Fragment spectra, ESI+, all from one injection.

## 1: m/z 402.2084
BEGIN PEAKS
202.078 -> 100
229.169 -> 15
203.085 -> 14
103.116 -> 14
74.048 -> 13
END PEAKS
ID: Tentative composition C24H25FN5+. Confidence 0.52. Retention 29.7 min. Collision energy 23.
Structure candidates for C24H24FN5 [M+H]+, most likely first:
- CCc1nc2ccccc2n1C1CCN(c2ccc(-c3ccc(F)cc3)nn2)CC1, p=10%
- none of these, p=90%
Fragment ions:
- 202.078: C11H9FN3+
- 203.085: C16H11+ (loss of C8H14FN5)

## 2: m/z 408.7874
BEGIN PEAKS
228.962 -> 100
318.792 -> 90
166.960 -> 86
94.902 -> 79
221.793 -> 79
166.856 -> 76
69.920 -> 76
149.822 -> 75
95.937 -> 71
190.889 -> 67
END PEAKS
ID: Likely inorganic or metal-containing ion. Confidence 0.65. Retention 30.0 min. Collision energy 23.

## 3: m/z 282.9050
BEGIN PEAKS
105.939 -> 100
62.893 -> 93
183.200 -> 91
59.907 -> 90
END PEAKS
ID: Likely inorganic or metal-containing ion. Confidence 0.65. Retention 30.0 min. Collision energy 23.

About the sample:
Organism: Homo sapiens
Instrument: Thermo Orbitrap Exploris 240
Study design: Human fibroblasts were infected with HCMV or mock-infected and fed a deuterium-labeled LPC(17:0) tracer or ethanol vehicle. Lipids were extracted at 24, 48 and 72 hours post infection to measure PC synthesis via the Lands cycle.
Sample metadata: material: cultured fibroblast cells; strain: HFF-hTERT fibroblasts; time: 48 hours post infection; treatment: mock infection; chromatography: Reversed phase; Phenomenex Kinetex C18 (100 x 2.1mm,2.6um)
Project: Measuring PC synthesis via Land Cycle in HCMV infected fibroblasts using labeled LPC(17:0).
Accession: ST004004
